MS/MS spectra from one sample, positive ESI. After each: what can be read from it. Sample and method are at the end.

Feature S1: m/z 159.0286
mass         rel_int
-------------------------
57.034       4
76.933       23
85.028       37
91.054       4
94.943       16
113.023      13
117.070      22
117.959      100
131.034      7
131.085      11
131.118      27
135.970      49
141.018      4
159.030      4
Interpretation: Best ion formula, uncertain: C6H7O5+. Much of the strong signal is not assigned to this ion. Retention time: 809 s.

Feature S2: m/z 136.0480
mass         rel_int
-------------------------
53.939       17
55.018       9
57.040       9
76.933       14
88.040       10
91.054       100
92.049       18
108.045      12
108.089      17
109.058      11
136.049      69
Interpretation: Low-mass fragments fit 55.018 C3H3O+. Formula: undetermined. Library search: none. Retention time: 796 s.

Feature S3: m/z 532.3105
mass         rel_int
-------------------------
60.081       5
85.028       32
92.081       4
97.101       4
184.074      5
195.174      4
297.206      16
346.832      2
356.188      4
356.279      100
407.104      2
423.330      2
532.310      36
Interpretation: Best ion formula, uncertain: C26H46NO10+. (p = 0.74). Retention time: 797 s.
Peak assignments: m/z 532.310 C26H46NO10+ precursor; m/z 356.279 C20H38NO4+; m/z 297.206 C17H29O4+; m/z 97.101 C7H13+; m/z 85.028 C4H5O2+; m/z 60.081 C3H10N+

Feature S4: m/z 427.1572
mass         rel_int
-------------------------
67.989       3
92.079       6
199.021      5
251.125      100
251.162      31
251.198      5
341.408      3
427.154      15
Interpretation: Best ion formula, uncertain: C18H28NaO10+. (p = 0.87). Retention time: 776 s.
Peak assignments: m/z 427.154 C18H28NaO10+ precursor; m/z 251.162 C13H24NaO3+; m/z 251.125 C12H20NaO4+; m/z 199.021 C6H8NaO6+

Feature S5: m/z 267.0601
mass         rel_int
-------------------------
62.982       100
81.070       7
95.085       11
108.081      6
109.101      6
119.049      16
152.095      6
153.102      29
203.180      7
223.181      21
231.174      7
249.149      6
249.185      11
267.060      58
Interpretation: Low-mass fragments fit 108.081 C7H10N+, 81.070 C6H9+. Formula: undetermined. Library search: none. Retention time: 815 s.

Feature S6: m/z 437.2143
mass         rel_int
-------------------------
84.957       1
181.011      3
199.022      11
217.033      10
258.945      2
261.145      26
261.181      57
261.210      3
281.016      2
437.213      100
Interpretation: Ion C21H34NaO8+, likely [M+Na]+ of C21H34O8; structure open. Retention time: 802 s.

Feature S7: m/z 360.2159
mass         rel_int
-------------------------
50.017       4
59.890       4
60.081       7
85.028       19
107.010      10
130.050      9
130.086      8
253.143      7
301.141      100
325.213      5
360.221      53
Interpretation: Low-mass fragments fit 130.086 C6H12NO2+, 130.050 C5H8NO3+, 85.028 C4H5O2+, 60.081 C3H10N+. Formula: undetermined. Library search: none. Retention time: 760 s.

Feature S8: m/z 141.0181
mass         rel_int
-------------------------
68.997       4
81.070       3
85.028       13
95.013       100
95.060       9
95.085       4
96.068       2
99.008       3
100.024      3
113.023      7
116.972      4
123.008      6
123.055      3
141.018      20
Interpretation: Ion C6H5O4+, likely [M+H]+ of C6H4O4; structure open. (p = 0.78). Retention time: 784 s.
Chance of each structure for C6H4O4 [M+H]+: 0.13 2-(furan-2-yl)-2-oxoacetic acid, O=C(O)C(=O)c1ccco1; 0.87 not listed
Peak assignments: m/z 141.018 C6H5O4+ precursor; m/z 113.023 C5H5O3+ loss of CO; m/z 95.013 C5H3O2+ loss of CH2O2; m/z 85.028 C4H5O2+ loss of C2O2

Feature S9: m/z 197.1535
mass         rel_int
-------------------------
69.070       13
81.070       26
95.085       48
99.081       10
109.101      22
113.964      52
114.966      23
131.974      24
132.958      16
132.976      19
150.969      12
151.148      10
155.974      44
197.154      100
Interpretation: Best ion formula, uncertain: C12H21O2+. Retention time: 820 s.

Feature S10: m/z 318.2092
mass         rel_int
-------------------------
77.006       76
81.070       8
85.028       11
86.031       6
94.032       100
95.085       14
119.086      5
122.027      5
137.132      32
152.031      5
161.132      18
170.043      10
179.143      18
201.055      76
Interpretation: Best ion formula, uncertain: C16H32NO3S+. A better scan would help confirm this. (p = 0.83). Retention time: 776 s.
Peak assignments: m/z 179.143 C12H19O+; m/z 161.132 C12H17+; m/z 137.132 C10H17+; m/z 122.027 C3H8NO2S+; m/z 119.086 C9H11+; m/z 95.085 C7H11+; m/z 94.032 C2H8NOS+; m/z 85.028 C4H5O2+; m/z 81.070 C6H9+; m/z 77.006 C2H5OS+

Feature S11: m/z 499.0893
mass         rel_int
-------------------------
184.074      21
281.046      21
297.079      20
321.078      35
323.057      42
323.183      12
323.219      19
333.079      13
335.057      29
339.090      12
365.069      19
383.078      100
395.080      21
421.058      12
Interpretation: Precursor loses C6H8O6 to 323.057. Candidate ion formulas, none certain: C25H20KN2O7+, score 0.10; C24H20ClN2O8+, score 0.09. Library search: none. Retention time: 797 s.

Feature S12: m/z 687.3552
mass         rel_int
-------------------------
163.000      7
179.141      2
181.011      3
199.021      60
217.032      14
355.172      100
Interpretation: Best ion formula, uncertain: C32H56NaO14+. Class: Organooxygen compounds. (p = 0.86). Retention time: 785 s.
Peak assignments: m/z 355.172 C16H28NaO7+; m/z 217.032 C6H10NaO7+; m/z 199.021 C6H8NaO6+; m/z 163.000 C6H4NaO4+

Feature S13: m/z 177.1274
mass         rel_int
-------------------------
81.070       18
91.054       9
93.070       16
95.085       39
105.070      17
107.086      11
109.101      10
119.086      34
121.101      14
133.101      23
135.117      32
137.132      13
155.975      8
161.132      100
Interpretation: Ion formula C12H17O+; adduct and structure open. Possibly formed in the source. (p = 1.00). Retention time: 782 s.
Peak assignments: m/z 135.117 C10H15+ loss of C2H2O; m/z 133.101 C10H13+ loss of C2H4O; m/z 121.101 C9H13+ loss of C3H4O; m/z 119.086 C9H11+ loss of C3H6O; m/z 109.101 C8H13+ loss of C4H4O; m/z 107.086 C8H11+ loss of C4H6O; m/z 105.070 C8H9+ loss of C4H8O; m/z 95.085 C7H11+ loss of C5H6O; m/z 93.070 C7H9+ loss of C5H8O; m/z 91.054 C7H7+ loss of C5H10O; m/z 81.070 C6H9+ loss of C6H8O

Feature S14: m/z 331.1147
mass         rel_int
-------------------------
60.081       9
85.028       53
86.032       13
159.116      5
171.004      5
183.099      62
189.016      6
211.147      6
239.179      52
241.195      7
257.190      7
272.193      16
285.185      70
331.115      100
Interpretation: Best ion formula, uncertain: C16H20NaO6+. This ion alone may not settle the call. Retention time: 797 s.

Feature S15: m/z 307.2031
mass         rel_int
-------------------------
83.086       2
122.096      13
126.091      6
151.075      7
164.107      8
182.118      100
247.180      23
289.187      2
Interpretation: Low-mass fragments fit 164.107 C10H14NO+, 151.075 C9H11O2+, 126.091 C7H12NO+, 122.096 C8H12N+. Formula: undetermined. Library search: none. Retention time: 768 s.

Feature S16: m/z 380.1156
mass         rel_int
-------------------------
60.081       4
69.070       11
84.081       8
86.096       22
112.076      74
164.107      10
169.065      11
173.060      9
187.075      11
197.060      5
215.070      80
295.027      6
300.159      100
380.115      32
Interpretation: Ion C18H22NO6S+, likely [M+H]+ of C18H21NO6S; structure open. (p = 0.71). Retention time: 791 s.
Chance of each structure for C18H21NO6S [M+H]+: 0.05 O=C(C=CC=CC=Cc1ccc(OS(=O)(=O)O)c(O)c1)N1CCCCC1 (in silico); 0.05 O=C(C=CC=CC=Cc1ccc(O)c(OS(=O)(=O)O)c1)N1CCCCC1 (in silico); 0.90 not listed
Peak assignments: m/z 380.115 C18H22NO6S+ precursor; m/z 300.159 C18H22NO3+ loss of SO3; m/z 295.027 C13H11O6S+ loss of C5H11N; m/z 215.070 C13H11O3+; m/z 197.060 C13H9O2+; m/z 187.075 C12H11O2+; m/z 173.060 C11H9O2+; m/z 169.065 C12H9O+; m/z 164.107 C10H14NO+; m/z 112.076 C6H10NO+; m/z 86.096 C5H12N+; m/z 84.081 C5H10N+; m/z 69.070 C5H9+; m/z 60.081 C3H10N+

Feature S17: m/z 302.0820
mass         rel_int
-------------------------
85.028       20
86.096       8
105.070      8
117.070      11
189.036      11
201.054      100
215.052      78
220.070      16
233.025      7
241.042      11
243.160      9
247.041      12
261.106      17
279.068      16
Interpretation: Low-mass fragments fit 117.070 C9H9+, 105.070 C8H9+, 86.096 C5H12N+, 85.028 C4H5O2+. Formula: undetermined. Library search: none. Retention time: 807 s.

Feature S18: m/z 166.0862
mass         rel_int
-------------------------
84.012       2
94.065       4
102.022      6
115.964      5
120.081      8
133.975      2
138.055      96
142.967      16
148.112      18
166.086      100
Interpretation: Likely Phenylalanine, NC(Cc1ccccc1)C(=O)O (C9H11NO2, [M+H]+). Class: Carboxylic acids and derivatives. A better scan would help confirm this. (p = 0.82). Retention time: 762 s.
Chance of each structure for C9H11NO2 [M+H]+: 0.82 Phenylalanine, NC(Cc1ccccc1)C(=O)O; 0.18 not listed
Peak assignments: m/z 166.086 C9H12NO2+ precursor; m/z 138.055 C7H8NO2+ loss of C2H4; m/z 120.081 C8H10N+ phenylalanine immonium; m/z 94.065 C6H8N+ loss of C3H4O2

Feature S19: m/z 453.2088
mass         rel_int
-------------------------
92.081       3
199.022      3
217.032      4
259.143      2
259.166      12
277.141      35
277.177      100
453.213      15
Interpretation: Ion C21H34NaO9+, likely [M+Na]+ of C21H34O9; structure open. (p = 0.85). Retention time: 776 s.
Peak assignments: m/z 453.213 C21H34NaO9+ precursor; m/z 277.177 C15H26NaO3+; m/z 277.141 C14H22NaO4+; m/z 259.166 C15H24NaO2+; m/z 217.032 C6H10NaO7+

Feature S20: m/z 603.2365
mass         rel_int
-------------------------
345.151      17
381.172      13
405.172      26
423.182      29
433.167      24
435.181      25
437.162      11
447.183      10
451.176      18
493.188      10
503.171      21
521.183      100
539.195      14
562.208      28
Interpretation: Formula: undetermined. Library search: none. Retention time: 803 s.

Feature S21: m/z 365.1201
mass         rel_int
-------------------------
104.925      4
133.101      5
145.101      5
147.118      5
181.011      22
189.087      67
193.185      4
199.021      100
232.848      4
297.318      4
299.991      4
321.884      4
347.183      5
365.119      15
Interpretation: Best ion formula, uncertain: C16H22NaO8+. This spectrum alone may not be enough to confirm it. (p = 0.53). Retention time: 759 s.
Peak assignments: m/z 365.119 C16H22NaO8+ precursor; m/z 199.021 C6H8NaO6+; m/z 181.011 C6H6NaO5+; m/z 147.118 C11H15+; m/z 145.101 C11H13+; m/z 133.101 C10H13+

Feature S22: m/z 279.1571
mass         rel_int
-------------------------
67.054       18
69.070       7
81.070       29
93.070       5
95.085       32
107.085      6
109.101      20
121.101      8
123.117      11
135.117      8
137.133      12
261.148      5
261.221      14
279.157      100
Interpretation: Best ion formula, uncertain: C14H24NaO4+. This ion alone may not settle the call. (p = 0.87). Retention time: 808 s.
Peak assignments: m/z 279.157 C14H24NaO4+ precursor; m/z 137.133 C10H17+; m/z 135.117 C10H15+; m/z 123.117 C9H15+; m/z 121.101 C9H13+; m/z 109.101 C8H13+; m/z 107.085 C8H11+; m/z 95.085 C7H11+; m/z 93.070 C7H9+; m/z 81.070 C6H9+; m/z 69.070 C5H9+; m/z 67.054 C5H7+

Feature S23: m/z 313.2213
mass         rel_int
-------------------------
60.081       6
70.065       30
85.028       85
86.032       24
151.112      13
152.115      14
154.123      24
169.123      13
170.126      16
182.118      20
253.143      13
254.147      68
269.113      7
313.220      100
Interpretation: Best ion formula, uncertain: C17H30NO4+. The selected precursor is its M+1 isotope peak. (p = 0.64). Retention time: 761 s.

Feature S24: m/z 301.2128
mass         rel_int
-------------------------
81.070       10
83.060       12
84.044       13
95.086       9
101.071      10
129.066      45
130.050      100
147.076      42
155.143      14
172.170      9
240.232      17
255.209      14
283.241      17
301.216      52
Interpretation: Low-mass fragments fit 172.170 C10H22NO+, 155.143 C10H19O+, 147.076 C5H11N2O3+, 130.050 C5H8NO3+, 129.066 C5H9N2O2+, 101.071 C4H9N2O+, 95.086 C7H11+, 84.044 C4H6NO+, 83.060 C4H7N2+, 81.070 C6H9+. Formula: undetermined. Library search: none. Retention time: 805 s.

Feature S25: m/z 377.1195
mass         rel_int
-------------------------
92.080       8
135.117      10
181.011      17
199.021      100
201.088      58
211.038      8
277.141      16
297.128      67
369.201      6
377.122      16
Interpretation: Precursor loses C6H8O6 to 201.088. Low-mass fragments fit 135.117 C10H15+. Formula: undetermined. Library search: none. Retention time: 764 s.

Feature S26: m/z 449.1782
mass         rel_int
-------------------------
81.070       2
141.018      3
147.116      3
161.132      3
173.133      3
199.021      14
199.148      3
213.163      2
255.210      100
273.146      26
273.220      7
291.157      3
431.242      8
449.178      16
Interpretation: Best ion formula, uncertain: C21H30NaO9+. (p = 0.73). Retention time: 804 s.
Peak assignments: m/z 449.178 C21H30NaO9+ precursor; m/z 273.146 C15H22NaO3+; m/z 199.021 C6H8NaO6+

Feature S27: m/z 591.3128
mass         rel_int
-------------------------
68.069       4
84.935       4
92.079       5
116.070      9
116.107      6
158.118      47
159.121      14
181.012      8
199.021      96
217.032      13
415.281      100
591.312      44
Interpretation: Precursor loses C6H8O6 to 415.281. Low-mass fragments fit 158.118 C8H16NO2+, 116.107 C6H14NO+, 116.070 C5H10NO2+. Formula: undetermined. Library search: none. Retention time: 783 s.

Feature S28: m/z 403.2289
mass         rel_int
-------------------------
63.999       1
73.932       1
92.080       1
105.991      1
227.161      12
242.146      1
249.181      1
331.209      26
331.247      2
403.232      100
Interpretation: Formula: undetermined. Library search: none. Retention time: 765 s.

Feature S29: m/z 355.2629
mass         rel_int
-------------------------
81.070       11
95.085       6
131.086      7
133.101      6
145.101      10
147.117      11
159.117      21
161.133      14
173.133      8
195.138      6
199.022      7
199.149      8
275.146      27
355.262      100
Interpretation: Ion formula C24H35O2+; adduct and structure open. Class: Steroids and steroid derivatives. (p = 1.00). Retention time: 768 s.
Peak assignments: m/z 355.262 C24H35O2+ precursor; m/z 199.149 C15H19+; m/z 195.138 C12H19O2+; m/z 173.133 C13H17+; m/z 161.133 C12H17+; m/z 159.117 C12H15+; m/z 147.117 C11H15+; m/z 145.101 C11H13+; m/z 133.101 C10H13+; m/z 131.086 C10H11+; m/z 95.085 C7H11+; m/z 81.070 C6H9+

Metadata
Species: Homo sapiens
Material: urine
Treatment: nonsmokers
Method: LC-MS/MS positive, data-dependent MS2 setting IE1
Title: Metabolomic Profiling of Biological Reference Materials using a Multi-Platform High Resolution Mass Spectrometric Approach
Tags: Metabolomics, Biofluid
MassIVE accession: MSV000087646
